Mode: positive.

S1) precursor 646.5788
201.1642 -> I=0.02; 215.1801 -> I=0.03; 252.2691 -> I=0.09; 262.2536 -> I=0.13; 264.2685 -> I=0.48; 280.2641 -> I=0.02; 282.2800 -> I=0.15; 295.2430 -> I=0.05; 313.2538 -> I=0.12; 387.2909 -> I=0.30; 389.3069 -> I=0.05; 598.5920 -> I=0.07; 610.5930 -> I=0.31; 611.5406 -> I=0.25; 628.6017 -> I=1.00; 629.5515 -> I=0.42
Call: Composition C41H76NO4+; not identified further. Observed at 483 s.

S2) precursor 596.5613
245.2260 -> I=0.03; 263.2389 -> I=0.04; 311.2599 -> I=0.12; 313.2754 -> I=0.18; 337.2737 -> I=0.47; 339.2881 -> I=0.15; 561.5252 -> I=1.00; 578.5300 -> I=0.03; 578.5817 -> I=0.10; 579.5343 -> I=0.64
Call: Best ion formula, uncertain: C37H74NO4+. Observed at 485 s.
Peaks: 311.2599: C19H35O3+; 313.2754: C19H37O3+; 339.2881: C21H39O3+; 561.5252: C37H69O3+ loss of H2O + NH3; 579.5343: C37H71O4+ loss of NH3

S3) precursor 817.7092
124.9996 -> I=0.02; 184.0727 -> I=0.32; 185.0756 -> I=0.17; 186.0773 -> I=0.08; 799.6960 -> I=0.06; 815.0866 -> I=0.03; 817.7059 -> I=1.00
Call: Tentatively the lipid SM 42:1;O2 (C47H95N2O6P, [M+H]+). The selected precursor is its M+2 isotope peak. Observed at 488 s.

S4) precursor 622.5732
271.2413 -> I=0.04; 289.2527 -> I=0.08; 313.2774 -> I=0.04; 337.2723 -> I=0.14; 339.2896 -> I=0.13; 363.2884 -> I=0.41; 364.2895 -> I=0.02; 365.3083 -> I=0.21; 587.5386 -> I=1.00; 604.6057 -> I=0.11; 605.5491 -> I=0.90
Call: Best ion formula, uncertain: C39H76NO4+. Observed at 493 s.
Peaks: 289.2527: C20H33O+; 337.2723: C21H37O3+; 339.2896: C21H39O3+; 587.5386: C39H71O3+ loss of H2O + NH3; 605.5491: C39H73O4+ loss of NH3

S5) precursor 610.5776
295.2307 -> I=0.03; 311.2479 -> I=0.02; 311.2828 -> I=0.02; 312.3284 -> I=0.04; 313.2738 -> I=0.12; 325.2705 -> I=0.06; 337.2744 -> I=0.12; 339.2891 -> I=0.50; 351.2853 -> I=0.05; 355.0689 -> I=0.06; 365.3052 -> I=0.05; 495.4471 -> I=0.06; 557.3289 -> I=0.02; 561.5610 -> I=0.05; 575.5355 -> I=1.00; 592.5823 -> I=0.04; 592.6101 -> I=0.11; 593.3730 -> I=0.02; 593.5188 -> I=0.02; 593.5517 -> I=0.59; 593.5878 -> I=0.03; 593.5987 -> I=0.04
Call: Best ion formula, uncertain: C38H76NO4+. The call may need more than this one scan. Observed at 498 s.

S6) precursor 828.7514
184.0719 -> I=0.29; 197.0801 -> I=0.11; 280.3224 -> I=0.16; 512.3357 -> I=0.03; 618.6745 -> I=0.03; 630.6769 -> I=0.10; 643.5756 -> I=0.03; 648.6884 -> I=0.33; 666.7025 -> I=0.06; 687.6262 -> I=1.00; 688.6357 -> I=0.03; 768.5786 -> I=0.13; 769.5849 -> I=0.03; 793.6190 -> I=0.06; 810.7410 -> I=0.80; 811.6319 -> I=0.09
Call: Precursor loses H2O to 810.7410, C6H12O6 to 648.6884. No confident formula. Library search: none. Observed at 504 s.

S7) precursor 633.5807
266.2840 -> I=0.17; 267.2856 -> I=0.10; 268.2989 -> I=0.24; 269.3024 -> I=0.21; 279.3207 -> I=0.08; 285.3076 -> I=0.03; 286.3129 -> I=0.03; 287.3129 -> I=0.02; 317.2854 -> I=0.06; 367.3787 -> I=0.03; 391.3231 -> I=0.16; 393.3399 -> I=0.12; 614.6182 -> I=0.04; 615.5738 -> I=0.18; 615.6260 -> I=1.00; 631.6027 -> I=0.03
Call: Best ion formula, uncertain: C41H77O4+. Observed at 518 s.

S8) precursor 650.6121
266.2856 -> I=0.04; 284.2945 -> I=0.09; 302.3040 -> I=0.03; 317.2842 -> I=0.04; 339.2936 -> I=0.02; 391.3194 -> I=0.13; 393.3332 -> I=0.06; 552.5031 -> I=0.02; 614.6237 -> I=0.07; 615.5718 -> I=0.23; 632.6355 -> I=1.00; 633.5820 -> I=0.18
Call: Precursor loses NH3 to 633.5820, H2O + NH3 to 615.5718. No confident formula. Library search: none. Observed at 518 s.

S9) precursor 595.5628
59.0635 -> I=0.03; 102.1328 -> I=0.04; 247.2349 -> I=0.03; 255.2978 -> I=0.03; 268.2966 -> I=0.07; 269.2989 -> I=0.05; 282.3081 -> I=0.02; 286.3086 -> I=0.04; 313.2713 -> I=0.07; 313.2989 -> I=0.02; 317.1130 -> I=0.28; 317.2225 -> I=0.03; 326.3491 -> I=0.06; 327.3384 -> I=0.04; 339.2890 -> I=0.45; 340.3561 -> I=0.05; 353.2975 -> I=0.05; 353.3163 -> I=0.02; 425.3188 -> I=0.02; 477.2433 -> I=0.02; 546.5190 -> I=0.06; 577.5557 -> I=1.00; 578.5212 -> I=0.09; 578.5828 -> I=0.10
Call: Best ion formula, uncertain: C38H75O4+. Observed at 521 s.
Peaks: 339.2890: C21H39O3+; 577.5557: C38H73O3+ loss of H2O

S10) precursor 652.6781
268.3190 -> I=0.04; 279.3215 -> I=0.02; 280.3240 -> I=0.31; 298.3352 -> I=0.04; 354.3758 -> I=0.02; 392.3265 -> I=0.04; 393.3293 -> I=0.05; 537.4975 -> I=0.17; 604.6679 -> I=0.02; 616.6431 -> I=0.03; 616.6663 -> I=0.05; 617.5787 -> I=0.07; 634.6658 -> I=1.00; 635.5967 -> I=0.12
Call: Likely inorganic or metal-containing ion. Observed at 521 s.

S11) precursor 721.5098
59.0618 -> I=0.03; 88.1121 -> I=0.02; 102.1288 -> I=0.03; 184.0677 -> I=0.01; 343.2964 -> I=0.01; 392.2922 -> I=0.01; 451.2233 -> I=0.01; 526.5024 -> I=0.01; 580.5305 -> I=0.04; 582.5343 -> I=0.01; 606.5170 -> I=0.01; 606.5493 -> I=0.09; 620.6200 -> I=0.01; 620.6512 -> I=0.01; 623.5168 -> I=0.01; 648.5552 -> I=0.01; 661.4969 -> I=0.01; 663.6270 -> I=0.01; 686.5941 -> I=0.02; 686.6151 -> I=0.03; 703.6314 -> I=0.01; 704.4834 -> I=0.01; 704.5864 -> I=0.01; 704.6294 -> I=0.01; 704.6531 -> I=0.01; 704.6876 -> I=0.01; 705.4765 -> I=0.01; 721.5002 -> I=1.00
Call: Precursor loses NH3 to 704.4834. Small ions: 102.1288 C6H16N+, 88.1121 C5H14N+. No confident formula. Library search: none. Observed at 522 s.

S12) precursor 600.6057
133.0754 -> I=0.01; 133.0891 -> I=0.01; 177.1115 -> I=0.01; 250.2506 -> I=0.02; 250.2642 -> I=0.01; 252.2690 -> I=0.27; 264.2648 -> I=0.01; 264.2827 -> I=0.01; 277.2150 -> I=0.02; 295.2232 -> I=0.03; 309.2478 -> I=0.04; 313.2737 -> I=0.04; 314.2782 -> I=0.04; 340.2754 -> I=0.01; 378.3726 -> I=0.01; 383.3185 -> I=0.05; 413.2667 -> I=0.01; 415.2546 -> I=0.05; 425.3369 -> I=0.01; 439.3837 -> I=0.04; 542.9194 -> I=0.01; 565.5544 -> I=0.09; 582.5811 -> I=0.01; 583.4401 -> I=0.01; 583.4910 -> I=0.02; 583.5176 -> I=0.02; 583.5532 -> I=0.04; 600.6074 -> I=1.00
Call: Best ion formula, uncertain: C41H78NO+. Another ion of the same compound would help confirm this. Observed at 523 s.

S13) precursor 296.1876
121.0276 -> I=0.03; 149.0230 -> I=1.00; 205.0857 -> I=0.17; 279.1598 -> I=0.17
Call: [M+NH4]+ of C16H22O4; probably Dibutyl phthalate, CCCCOC(=O)c1ccccc1C(=O)OCCCC or a near isomer. Likely class: Benzene and substituted derivatives. Observed at 528 s.
Peaks: 149.0230: C8H5O3+ loss of C8H21NO; 279.1598: C16H23O4+ loss of NH3
Ranked candidates for C16H22O4 [M+NH4]+: Dibutyl phthalate, CCCCOC(=O)c1ccccc1C(=O)OCCCC (0.45); Diisobutyl phthalate, CC(C)COC(=O)c1ccccc1C(=O)OCC(C)C (0.03); none of these (0.52)

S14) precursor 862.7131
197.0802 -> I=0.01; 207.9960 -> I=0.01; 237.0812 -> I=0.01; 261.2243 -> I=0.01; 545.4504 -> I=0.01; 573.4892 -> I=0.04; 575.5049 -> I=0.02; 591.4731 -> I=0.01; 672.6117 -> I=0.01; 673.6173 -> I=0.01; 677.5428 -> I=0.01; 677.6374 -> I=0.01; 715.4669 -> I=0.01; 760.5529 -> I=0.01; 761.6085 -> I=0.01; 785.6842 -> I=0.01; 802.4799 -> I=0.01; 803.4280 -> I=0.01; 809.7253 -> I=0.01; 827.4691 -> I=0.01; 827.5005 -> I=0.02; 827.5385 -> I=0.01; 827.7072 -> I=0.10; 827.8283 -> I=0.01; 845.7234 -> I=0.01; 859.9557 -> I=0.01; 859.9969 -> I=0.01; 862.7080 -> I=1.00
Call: Best ion formula, uncertain: C48H98N2O8P+. The selected precursor is its M+1 isotope peak. Observed at 530 s.

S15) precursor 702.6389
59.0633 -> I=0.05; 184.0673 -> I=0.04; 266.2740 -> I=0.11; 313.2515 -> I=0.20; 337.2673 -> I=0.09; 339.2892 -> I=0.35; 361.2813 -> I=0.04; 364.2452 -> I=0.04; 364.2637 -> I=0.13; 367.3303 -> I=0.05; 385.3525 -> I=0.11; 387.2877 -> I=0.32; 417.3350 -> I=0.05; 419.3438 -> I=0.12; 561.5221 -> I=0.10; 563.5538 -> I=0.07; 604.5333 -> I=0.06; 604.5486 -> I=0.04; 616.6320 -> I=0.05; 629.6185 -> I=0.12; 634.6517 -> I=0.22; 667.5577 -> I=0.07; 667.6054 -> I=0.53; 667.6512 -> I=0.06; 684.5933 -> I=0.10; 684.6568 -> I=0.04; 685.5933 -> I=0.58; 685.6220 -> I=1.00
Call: Best ion formula, uncertain: C45H84NO4+. Observed at 541 s.

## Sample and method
Organism or sample type: Mus musculus
Genotype: wild type
Method: QTOF positive mode
Material: macrophages
Treatment: palmitate + oleate
Study: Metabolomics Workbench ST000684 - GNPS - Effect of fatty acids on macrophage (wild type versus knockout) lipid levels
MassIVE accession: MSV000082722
